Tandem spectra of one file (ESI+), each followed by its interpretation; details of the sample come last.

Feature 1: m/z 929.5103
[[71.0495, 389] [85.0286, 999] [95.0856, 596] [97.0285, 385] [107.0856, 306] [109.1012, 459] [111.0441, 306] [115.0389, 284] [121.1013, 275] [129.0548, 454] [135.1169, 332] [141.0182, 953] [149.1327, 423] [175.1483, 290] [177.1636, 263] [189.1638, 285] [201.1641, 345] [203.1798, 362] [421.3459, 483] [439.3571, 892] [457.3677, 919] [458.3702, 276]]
By mass alone: 149.1327 C11H17+, 135.1169 C10H15+, 129.0548 C6H9O3+, 121.1013 C9H13+, 115.0389 C5H7O3+, 109.1012 C8H13+, 107.0856 C8H11+, 97.0285 C5H5O2+, 95.0856 C7H11+, 85.0286 C4H5O2+, 71.0495 C4H7O+. Eluted at 245 s.

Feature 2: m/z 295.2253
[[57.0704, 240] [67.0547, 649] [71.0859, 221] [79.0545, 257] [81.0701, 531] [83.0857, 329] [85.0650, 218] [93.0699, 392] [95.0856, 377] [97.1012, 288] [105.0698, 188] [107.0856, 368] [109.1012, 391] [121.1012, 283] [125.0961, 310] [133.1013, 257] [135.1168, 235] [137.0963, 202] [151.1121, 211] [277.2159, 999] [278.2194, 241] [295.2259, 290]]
C18H31O3+; most likely C18H30O3 as [M+H]+. No structure assigned. Eluted at 254 s.
Annotated peaks: 57.0704: C4H9+; 67.0547: C5H7+; 71.0859: C5H11+; 79.0545: C6H7+; 81.0701: C6H9+; 83.0857: C6H11+; 85.0650: C5H9O+; 93.0699: C7H9+; 95.0856: C7H11+; 97.1012: C7H13+; 105.0698: C8H9+; 107.0856: C8H11+; 109.1012: C8H13+; 121.1012: C9H13+; 125.0961: C8H13O+; 133.1013: C10H13+; 135.1168: C10H15+; 137.0963: C9H13O+; 151.1121: C10H15O+; 277.2159: C18H29O2+ (H2O lost); 295.2259: C18H31O3+ precursor

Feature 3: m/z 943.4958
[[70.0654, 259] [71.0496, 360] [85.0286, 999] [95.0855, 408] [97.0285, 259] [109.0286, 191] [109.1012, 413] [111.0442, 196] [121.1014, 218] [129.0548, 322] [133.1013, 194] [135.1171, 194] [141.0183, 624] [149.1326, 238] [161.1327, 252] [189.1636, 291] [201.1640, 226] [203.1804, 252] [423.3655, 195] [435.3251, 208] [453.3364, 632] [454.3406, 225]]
By mass alone: 161.1327 C12H17+, 149.1326 C11H17+, 135.1171 C10H15+, 133.1013 C10H13+, 129.0548 C6H9O3+, 121.1014 C9H13+, 111.0442 C6H7O2+, 109.1012 C8H13+, 109.0286 C6H5O2+, 95.0855 C7H11+, 85.0286 C4H5O2+, 71.0496 C4H7O+, 70.0654 C4H8N+. Commonly read as 70.0654 (proline immonium), though other structures fit. Eluted at 246 s.

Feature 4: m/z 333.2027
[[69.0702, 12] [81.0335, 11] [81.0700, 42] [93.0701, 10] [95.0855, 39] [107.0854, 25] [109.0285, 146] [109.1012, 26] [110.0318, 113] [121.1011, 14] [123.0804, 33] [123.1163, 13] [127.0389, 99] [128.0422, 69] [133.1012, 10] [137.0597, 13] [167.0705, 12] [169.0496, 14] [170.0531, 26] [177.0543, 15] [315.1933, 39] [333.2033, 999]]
C18H30NaO4+; most likely C18H30O4 as [M+Na]+. No structure assigned. A better scan would help confirm this. Eluted at 252 s.
Annotated peaks: 69.0702: C5H9+; 81.0335: C5H5O+; 81.0700: C6H9+; 93.0701: C7H9+; 95.0855: C7H11+; 107.0854: C8H11+; 109.0285: C6H5O2+; 109.1012: C8H13+; 121.1011: C9H13+; 123.0804: C8H11O+; 123.1163: C9H15+; 127.0389: C6H7O3+; 133.1012: C10H13+; 137.0597: C8H9O2+; 167.0705: C9H11O3+; 169.0496: C8H9O4+; 315.1933: C18H28NaO3+ (H2O lost); 333.2033: C18H30NaO4+ precursor

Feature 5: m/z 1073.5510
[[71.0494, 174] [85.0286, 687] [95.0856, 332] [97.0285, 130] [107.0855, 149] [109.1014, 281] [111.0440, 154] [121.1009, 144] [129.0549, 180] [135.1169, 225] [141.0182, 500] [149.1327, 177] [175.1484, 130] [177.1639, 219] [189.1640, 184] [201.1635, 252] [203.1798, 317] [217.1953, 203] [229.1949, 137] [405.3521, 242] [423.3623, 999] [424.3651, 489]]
By mass alone: 149.1327 C11H17+, 135.1169 C10H15+, 129.0549 C6H9O3+, 121.1009 C9H13+, 109.1014 C8H13+, 107.0855 C8H11+, 95.0856 C7H11+, 85.0286 C4H5O2+, 71.0494 C4H7O+. Eluted at 251 s.

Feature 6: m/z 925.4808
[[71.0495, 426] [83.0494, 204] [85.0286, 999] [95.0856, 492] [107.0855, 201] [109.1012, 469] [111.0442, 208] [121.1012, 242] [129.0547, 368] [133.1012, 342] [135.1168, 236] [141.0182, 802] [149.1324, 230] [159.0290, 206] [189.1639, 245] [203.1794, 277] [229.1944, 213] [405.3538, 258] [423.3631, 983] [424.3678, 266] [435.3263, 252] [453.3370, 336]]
By mass alone: 149.1324 C11H17+, 135.1168 C10H15+, 133.1012 C10H13+, 121.1012 C9H13+, 111.0442 C6H7O2+, 109.1012 C8H13+, 107.0855 C8H11+, 95.0856 C7H11+, 85.0286 C4H5O2+, 83.0494 C5H7O+, 71.0495 C4H7O+. Eluted at 255 s.

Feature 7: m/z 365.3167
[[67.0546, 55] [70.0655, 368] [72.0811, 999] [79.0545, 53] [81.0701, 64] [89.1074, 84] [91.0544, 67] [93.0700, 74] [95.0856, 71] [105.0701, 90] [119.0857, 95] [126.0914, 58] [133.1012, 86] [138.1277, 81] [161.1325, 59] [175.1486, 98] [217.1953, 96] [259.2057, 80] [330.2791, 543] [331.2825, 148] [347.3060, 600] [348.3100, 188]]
Tentatively the lipid FA 18:3;O amide of putrescine (C22H40N2O2, [M+H]+). Eluted at 256 s.
Annotated peaks: 67.0546: C5H7+; 70.0655: C4H8N+; 72.0811: C4H10N+; 79.0545: C6H7+; 81.0701: C6H9+; 89.1074: C4H13N2+; 91.0544: C7H7+; 93.0700: C7H9+; 95.0856: C7H11+; 105.0701: C8H9+; 119.0857: C9H11+; 126.0914: C7H12NO+; 133.1012: C10H13+; 138.1277: C9H16N+; 161.1325: C12H17+; 175.1486: C13H19+; 217.1953: C16H25+; 330.2791: C22H36NO+ (H2O + NH3 lost); 347.3060: C22H39N2O+ (H2O lost)

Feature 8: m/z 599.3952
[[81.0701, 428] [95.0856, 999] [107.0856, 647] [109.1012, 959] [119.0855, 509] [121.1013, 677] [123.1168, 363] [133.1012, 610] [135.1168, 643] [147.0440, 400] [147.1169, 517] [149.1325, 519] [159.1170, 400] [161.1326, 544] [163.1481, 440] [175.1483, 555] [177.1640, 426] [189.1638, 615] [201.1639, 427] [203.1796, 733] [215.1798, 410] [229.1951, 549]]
Tentatively soyasapogenol B 3-O-beta-glucuronide, CC1(C)CC(O)C2(C)CCC3(C)C(=CCC4C5(C)CCC(OC6OC(C(=O)O)C(O)C(O)C6O)C(C)(CO)C5CCC43C)C2C1 or a related isomer (C36H58O9, [M+H-2H2O]+). Eluted at 258 s.
Candidates for C36H58O9 [M+H-2H2O]+, with the chance of each: soyasapogenol B 3-O-beta-glucuronide, CC1(C)CC(O)C2(C)CCC3(C)C(=CCC4C5(C)CCC(OC6OC(C(=O)O)C(O)C(O)C6O)C(C)(CO)C5CCC43C)C2C1: 24%; none of these: 76%
Annotated peaks: 81.0701: C6H9+; 95.0856: C7H11+; 107.0856: C8H11+; 109.1012: C8H13+; 119.0855: C9H11+; 121.1013: C9H13+; 123.1168: C9H15+; 133.1012: C10H13+; 135.1168: C10H15+; 147.0440: C9H7O2+; 147.1169: C11H15+; 149.1325: C11H17+; 159.1170: C12H15+; 161.1326: C12H17+; 163.1481: C12H19+; 175.1483: C13H19+; 177.1640: C13H21+; 189.1638: C14H21+; 201.1639: C15H21+; 203.1796: C15H23+; 215.1798: C16H23+; 229.1951: C17H25+

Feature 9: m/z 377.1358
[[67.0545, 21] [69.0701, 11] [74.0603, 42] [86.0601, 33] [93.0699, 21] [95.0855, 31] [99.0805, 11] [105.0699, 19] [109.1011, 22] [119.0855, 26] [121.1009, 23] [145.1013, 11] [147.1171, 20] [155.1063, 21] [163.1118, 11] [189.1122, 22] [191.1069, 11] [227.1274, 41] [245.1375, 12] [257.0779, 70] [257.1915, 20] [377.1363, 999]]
By mass alone: 147.1171 C11H15+, 145.1013 C11H13+, 121.1009 C9H13+, 119.0855 C9H11+, 109.1011 C8H13+, 105.0699 C8H9+, 95.0855 C7H11+, 93.0699 C7H9+, 86.0601 C4H8NO+, 74.0603 C3H8NO+, 69.0701 C5H9+, 67.0545 C5H7+. Eluted at 245 s.

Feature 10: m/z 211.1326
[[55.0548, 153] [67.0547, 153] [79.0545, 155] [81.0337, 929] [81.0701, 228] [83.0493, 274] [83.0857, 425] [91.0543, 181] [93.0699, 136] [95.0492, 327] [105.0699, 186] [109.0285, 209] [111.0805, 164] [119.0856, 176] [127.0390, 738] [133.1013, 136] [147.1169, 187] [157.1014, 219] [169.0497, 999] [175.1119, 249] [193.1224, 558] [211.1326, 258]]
The ion is C12H19O3+. Eluted at 246 s.
Candidates for C12H18O3 [M+H]+, with the chance of each: 2-furan-octanoic acid, O=C(O)CCCCCCCc1ccco1: 42%; none of these: 58%
Annotated peaks: 55.0548: C4H7+; 67.0547: C5H7+; 79.0545: C6H7+; 81.0337: C5H5O+; 81.0701: C6H9+; 83.0493: C5H7O+; 83.0857: C6H11+; 91.0543: C7H7+; 93.0699: C7H9+; 95.0492: C6H7O+; 105.0699: C8H9+; 109.0285: C6H5O2+; 111.0805: C7H11O+; 119.0856: C9H11+ (C3H8O3 lost); 127.0390: C6H7O3+ (C6H12 lost); 133.1013: C10H13+ (C2H6O3 lost); 147.1169: C11H15+ (CH2O2 + H2O lost); 157.1014: C12H13+ (3 H2O lost); 175.1119: C12H15O+ (2 H2O lost); 193.1224: C12H17O2+ (H2O lost); 211.1326: C12H19O3+ precursor

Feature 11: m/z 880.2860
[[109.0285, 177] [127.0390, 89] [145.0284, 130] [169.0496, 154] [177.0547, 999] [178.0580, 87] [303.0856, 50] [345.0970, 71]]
Tentatively COc1cc(C=CC(=O)OCC2OC(COC(C)=O)(OC3OC(COC(C)=O)C(O)C(OC(C)=O)C3OC(C)=O)C(OC(=O)C=Cc3ccc(O)c(OC)c3)C2O)ccc1O or a related isomer (C40H46O21, [M+NH4]+). Eluted at 250 s.
Candidates for C40H46O21 [M+NH4]+, with the chance of each: COc1cc(C=CC(=O)OCC2OC(COC(C)=O)(OC3OC(COC(C)=O)C(OC(C)=O)C(O)C3OC(C)=O)C(OC(=O)C=Cc3ccc(O)c(OC)c3)C2O)ccc1O: 30%; COc1cc(C=CC(=O)OCC2OC(COC(C)=O)(OC3OC(COC(C)=O)C(O)C(OC(C)=O)C3OC(C)=O)C(OC(=O)C=Cc3ccc(O)c(OC)c3)C2O)ccc1O: 19%; COc1cc(C=CC(=O)OCC2OC(COC(C)=O)(OC3OC(COC(C)=O)C(OC(C)=O)C(OC(C)=O)C3O)C(OC(=O)C=Cc3ccc(O)c(OC)c3)C2O)ccc1O: 9%; none of these: 42%
Annotated peaks: 109.0285: C6H5O2+; 127.0390: C6H7O3+; 145.0284: C9H5O2+; 169.0496: C8H9O4+; 177.0547: C10H9O3+; 303.0856: C16H15O6+; 345.0970: C18H17O7+

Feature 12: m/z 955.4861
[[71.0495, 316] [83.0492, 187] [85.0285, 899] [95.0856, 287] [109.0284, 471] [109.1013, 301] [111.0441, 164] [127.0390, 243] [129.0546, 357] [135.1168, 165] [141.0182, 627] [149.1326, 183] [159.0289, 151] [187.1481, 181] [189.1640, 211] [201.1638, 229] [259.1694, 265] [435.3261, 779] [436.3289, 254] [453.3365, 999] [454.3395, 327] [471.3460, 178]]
By mass alone: 149.1326 C11H17+, 135.1168 C10H15+, 109.1013 C8H13+, 95.0856 C7H11+, 85.0285 C4H5O2+, 71.0495 C4H7O+. Eluted at 250 s.

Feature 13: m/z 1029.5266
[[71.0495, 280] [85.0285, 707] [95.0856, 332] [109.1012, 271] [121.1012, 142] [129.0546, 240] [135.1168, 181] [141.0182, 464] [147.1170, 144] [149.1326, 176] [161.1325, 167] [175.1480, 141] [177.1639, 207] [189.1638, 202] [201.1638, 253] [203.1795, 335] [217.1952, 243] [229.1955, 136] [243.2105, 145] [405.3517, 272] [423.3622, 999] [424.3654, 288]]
Likely Pisumsaponin I, CC1OC(OC2C(OC3C(OC4CCC5(C)C(CCC6(C)C5CC=C5C7CC(C)(C)CC(OC(=O)CC(=O)O)C7(C)CCC56C)C4(C)CO)OC(C(=O)O)C(O)C3O)OC(CO)C(O)C2O)C(O)C(O)C1O or a close isomer (C51H80O21, [M+H]+). Eluted at 249 s.
Candidates for C51H80O21 [M+H]+, with the chance of each: Pisumsaponin I, CC1OC(OC2C(OC3C(OC4CCC5(C)C(CCC6(C)C5CC=C5C7CC(C)(C)CC(OC(=O)CC(=O)O)C7(C)CCC56C)C4(C)CO)OC(C(=O)O)C(O)C3O)OC(CO)C(O)C2O)C(O)C(O)C1O: 10%; none of these: 90%
Annotated peaks: 71.0495: C4H7O+; 85.0285: C4H5O2+; 95.0856: C7H11+; 109.1012: C8H13+; 121.1012: C9H13+; 129.0546: C6H9O3+; 135.1168: C10H15+; 141.0182: C6H5O4+; 147.1170: C11H15+; 149.1326: C11H17+; 161.1325: C12H17+; 175.1480: C13H19+; 177.1639: C13H21+; 189.1638: C14H21+; 201.1638: C15H21+; 203.1795: C15H23+; 217.1952: C16H25+; 229.1955: C17H25+; 243.2105: C18H27+; 405.3517: C30H45+; 423.3622: C30H47O+

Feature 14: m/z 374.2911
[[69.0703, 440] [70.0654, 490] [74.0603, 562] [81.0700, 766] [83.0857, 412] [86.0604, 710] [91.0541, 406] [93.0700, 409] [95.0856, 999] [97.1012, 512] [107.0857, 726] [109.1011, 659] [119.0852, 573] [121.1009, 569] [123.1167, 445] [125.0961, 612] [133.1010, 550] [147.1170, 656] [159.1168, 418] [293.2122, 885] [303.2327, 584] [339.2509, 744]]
Best ion formula, uncertain: C20H40NO5+. Eluted at 245 s.
Annotated peaks: 69.0703: C5H9+; 70.0654: C4H8N+; 74.0603: C3H8NO+; 81.0700: C6H9+; 83.0857: C6H11+; 86.0604: C4H8NO+; 91.0541: C7H7+; 93.0700: C7H9+; 95.0856: C7H11+; 97.1012: C7H13+; 107.0857: C8H11+; 109.1011: C8H13+; 119.0852: C9H11+; 121.1009: C9H13+; 123.1167: C9H15+; 125.0961: C8H13O+; 133.1010: C10H13+; 147.1170: C11H15+; 159.1168: C12H15+; 293.2122: C18H29O3+ (C2H11NO2 lost); 303.2327: C20H31O2+ (H9NO3 lost)

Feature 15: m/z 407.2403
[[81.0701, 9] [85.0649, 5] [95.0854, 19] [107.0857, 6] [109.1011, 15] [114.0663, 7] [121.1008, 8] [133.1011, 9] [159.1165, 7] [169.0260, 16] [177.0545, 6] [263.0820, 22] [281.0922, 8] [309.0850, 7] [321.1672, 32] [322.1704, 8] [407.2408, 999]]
C21H36NaO6+; most likely C21H36O6 as [M+Na]+. No structure assigned. Eluted at 254 s.
Annotated peaks: 81.0701: C6H9+; 85.0649: C5H9O+; 95.0854: C7H11+; 107.0857: C8H11+; 109.1011: C8H13+; 121.1008: C9H13+; 133.1011: C10H13+; 159.1165: C12H15+; 177.0545: C10H9O3+; 321.1672: C16H26NaO5+ (C5H10O lost); 407.2408: C21H36NaO6+ precursor

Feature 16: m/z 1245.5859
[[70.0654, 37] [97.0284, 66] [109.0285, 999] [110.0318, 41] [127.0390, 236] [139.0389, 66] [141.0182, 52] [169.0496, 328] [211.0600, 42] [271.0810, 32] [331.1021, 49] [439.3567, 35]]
Tentatively Soyasaponin Ah, CC(=O)OCC1OC(OC2C(O)COC(OC3C(O)C(C)(C)CC4C5=CCC6C7(C)CCC(OC8OC(C(=O)O)C(O)C(O)C8OC8OCC(O)C(O)C8O)C(C)(CO)C7CCC6(C)C5(C)CCC43C)C2O)C(OC(C)=O)C(OC(C)=O)C1OC(C)=O or a related isomer (C60H92O27, [M+H]+). Eluted at 250 s.
Candidates for C60H92O27 [M+H]+, with the chance of each: Soyasaponin Ah, CC(=O)OCC1OC(OC2C(O)COC(OC3C(O)C(C)(C)CC4C5=CCC6C7(C)CCC(OC8OC(C(=O)O)C(O)C(O)C8OC8OCC(O)C(O)C8O)C(C)(CO)C7CCC6(C)C5(C)CCC43C)C2O)C(OC(C)=O)C(OC(C)=O)C1OC(C)=O: 51%; none of these: 49%
Annotated peaks: 97.0284: C5H5O2+; 109.0285: C6H5O2+; 127.0390: C6H7O3+; 139.0389: C7H7O3+; 141.0182: C6H5O4+; 169.0496: C8H9O4+; 211.0600: C10H11O5+; 331.1021: C14H19O9+

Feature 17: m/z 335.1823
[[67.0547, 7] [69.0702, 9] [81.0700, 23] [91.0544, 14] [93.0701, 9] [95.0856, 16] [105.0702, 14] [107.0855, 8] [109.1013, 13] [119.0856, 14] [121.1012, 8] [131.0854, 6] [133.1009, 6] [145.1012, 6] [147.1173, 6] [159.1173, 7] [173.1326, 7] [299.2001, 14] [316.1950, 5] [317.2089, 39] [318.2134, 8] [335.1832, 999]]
C17H28NaO5+; most likely C17H28O5 as [M+Na]+. No structure assigned. Eluted at 263 s.
Annotated peaks: 67.0547: C5H7+; 69.0702: C5H9+; 81.0700: C6H9+; 91.0544: C7H7+; 93.0701: C7H9+; 95.0856: C7H11+; 105.0702: C8H9+; 107.0855: C8H11+; 109.1013: C8H13+; 119.0856: C9H11+; 121.1012: C9H13+; 131.0854: C10H11+; 133.1009: C10H13+; 145.1012: C11H13+; 147.1173: C11H15+; 159.1173: C12H15+; 173.1326: C13H17+; 335.1832: C17H28NaO5+ precursor

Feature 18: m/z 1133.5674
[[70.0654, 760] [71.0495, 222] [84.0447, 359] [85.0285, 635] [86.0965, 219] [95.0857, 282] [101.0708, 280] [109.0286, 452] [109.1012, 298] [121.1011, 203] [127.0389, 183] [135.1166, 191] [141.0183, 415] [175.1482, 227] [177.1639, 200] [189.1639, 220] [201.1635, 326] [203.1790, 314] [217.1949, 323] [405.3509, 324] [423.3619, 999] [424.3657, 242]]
By mass alone: 135.1166 C10H15+, 121.1011 C9H13+, 109.1012 C8H13+, 109.0286 C6H5O2+, 101.0708 C4H9N2O+, 95.0857 C7H11+, 86.0965 C5H12N+, 85.0285 C4H5O2+, 84.0447 C4H6NO+, 71.0495 C4H7O+, 70.0654 C4H8N+. Commonly read as 86.0965 (leucine or isoleucine immonium), 84.0447 (glutamate or glutamine fragment), 70.0654 (proline immonium), though other structures fit. Eluted at 243 s.

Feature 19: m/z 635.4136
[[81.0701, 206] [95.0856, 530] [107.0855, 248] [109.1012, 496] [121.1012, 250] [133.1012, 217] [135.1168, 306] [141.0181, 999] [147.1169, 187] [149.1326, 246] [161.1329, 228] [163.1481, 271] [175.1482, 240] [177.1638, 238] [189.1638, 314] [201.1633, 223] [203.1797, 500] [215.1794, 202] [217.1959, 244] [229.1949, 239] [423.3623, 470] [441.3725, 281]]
C36H59O9+; most likely C36H58O9 as [M+H]+. No structure assigned. Eluted at 261 s.
Candidates for C36H58O9 [M+H]+, with the chance of each: soyasapogenol B 3-O-beta-glucuronide, CC1(C)CC(O)C2(C)CCC3(C)C(=CCC4C5(C)CCC(OC6OC(C(=O)O)C(O)C(O)C6O)C(C)(CO)C5CCC43C)C2C1: 17%; none of these: 83%
Annotated peaks: 81.0701: C6H9+; 95.0856: C7H11+; 107.0855: C8H11+; 109.1012: C8H13+; 121.1012: C9H13+; 133.1012: C10H13+; 135.1168: C10H15+; 141.0181: C6H5O4+; 147.1169: C11H15+; 149.1326: C11H17+; 161.1329: C12H17+; 163.1481: C12H19+; 175.1482: C13H19+; 177.1638: C13H21+; 189.1638: C14H21+; 201.1633: C15H21+; 203.1797: C15H23+; 215.1794: C16H23+; 217.1959: C16H25+; 229.1949: C17H25+; 423.3623: C30H47O+; 441.3725: C30H49O2+

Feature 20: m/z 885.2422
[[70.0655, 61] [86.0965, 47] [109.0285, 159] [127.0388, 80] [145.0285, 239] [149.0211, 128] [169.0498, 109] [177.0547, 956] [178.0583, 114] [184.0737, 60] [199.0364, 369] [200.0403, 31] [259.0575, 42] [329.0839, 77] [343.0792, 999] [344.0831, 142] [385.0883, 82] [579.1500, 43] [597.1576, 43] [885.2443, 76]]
Tentatively COc1cc(C=CC(=O)OCC2OC(COC(C)=O)(OC3OC(COC(C)=O)C(O)C(OC(C)=O)C3OC(C)=O)C(OC(=O)C=Cc3ccc(O)c(OC)c3)C2O)ccc1O or a related isomer (C40H46O21, [M+Na]+). Eluted at 249 s.
Candidates for C40H46O21 [M+Na]+, with the chance of each: COc1cc(C=CC(=O)OCC2OC(COC(C)=O)(OC3OC(COC(C)=O)C(OC(C)=O)C(O)C3OC(C)=O)C(OC(=O)C=Cc3ccc(O)c(OC)c3)C2O)ccc1O: 30%; COc1cc(C=CC(=O)OCC2OC(COC(C)=O)(OC3OC(COC(C)=O)C(O)C(OC(C)=O)C3OC(C)=O)C(OC(=O)C=Cc3ccc(O)c(OC)c3)C2O)ccc1O: 19%; COc1cc(C=CC(=O)OCC2OC(COC(C)=O)(OC3OC(COC(C)=O)C(OC(C)=O)C(OC(C)=O)C3O)C(OC(=O)C=Cc3ccc(O)c(OC)c3)C2O)ccc1O: 12%; COc1cc(C=CC(=O)OCC2OC(CO)(OC3OC(COC(C)=O)C(OC(C)=O)C(OC(C)=O)C3OC(C)=O)C(OC(=O)C=Cc3ccc(O)c(OC)c3)C2O)ccc1O: 6%; none of these: 33%
Annotated peaks: 109.0285: C6H5O2+; 127.0388: C6H7O3+; 145.0285: C9H5O2+; 149.0211: C6H6NaO3+; 169.0498: C8H9O4+; 177.0547: C10H9O3+; 199.0364: C10H8NaO3+; 259.0575: C12H12NaO5+; 329.0839: C12H18NaO9+; 343.0792: C16H16NaO7+; 385.0883: C18H18NaO8+; 885.2443: C40H46NaO21+ precursor

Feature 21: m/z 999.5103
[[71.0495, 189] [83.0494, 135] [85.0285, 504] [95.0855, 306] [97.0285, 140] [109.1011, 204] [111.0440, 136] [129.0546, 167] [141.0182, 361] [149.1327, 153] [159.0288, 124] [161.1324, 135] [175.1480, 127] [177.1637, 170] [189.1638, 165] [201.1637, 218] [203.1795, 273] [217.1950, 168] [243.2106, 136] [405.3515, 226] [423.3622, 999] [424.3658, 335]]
C50H79O20+; most likely C50H78O20 as [M+H]+. No structure assigned. Eluted at 252 s.
Annotated peaks: 71.0495: C4H7O+; 83.0494: C5H7O+; 85.0285: C4H5O2+; 95.0855: C7H11+; 97.0285: C5H5O2+; 109.1011: C8H13+; 111.0440: C6H7O2+; 129.0546: C6H9O3+; 141.0182: C6H5O4+; 149.1327: C11H17+; 159.0288: C6H7O5+; 161.1324: C12H17+; 175.1480: C13H19+; 177.1637: C13H21+; 189.1638: C14H21+; 201.1637: C15H21+; 203.1795: C15H23+; 217.1950: C16H25+; 243.2106: C18H27+; 405.3515: C30H45+; 423.3622: C30H47O+

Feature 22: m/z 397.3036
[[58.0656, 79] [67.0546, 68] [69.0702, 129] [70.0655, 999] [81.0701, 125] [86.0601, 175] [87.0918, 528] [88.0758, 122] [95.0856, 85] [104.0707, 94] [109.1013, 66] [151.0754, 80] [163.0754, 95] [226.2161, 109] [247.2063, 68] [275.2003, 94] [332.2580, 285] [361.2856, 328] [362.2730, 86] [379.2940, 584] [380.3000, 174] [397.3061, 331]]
Best ion formula, uncertain: C22H41N2O4+. Eluted at 246 s.
Annotated peaks: 58.0656: C3H8N+; 67.0546: C5H7+; 69.0702: C5H9+; 70.0655: C4H8N+; 81.0701: C6H9+; 86.0601: C4H8NO+; 87.0918: C4H11N2+; 88.0758: C4H10NO+; 95.0856: C7H11+; 104.0707: C4H10NO2+; 109.1013: C8H13+; 151.0754: C9H11O2+; 163.0754: C10H11O2+; 226.2161: C14H28NO+; 247.2063: C17H27O+; 332.2580: C21H34NO2+ (CH7NO2 lost); 361.2856: C22H37N2O2+ (2 H2O lost); 379.2940: C22H39N2O3+ (H2O lost); 397.3061: C22H41N2O4+ precursor

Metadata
Sample origin: Mus musculus
MS platform: Q Exactive
Preparation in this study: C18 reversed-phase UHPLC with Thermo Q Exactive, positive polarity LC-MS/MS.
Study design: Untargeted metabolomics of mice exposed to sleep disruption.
Treatment: sleep disruption (group not specified)
Method: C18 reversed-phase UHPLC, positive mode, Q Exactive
Strain: C57BL/6N
Dataset: ONR MouseStudy
Repository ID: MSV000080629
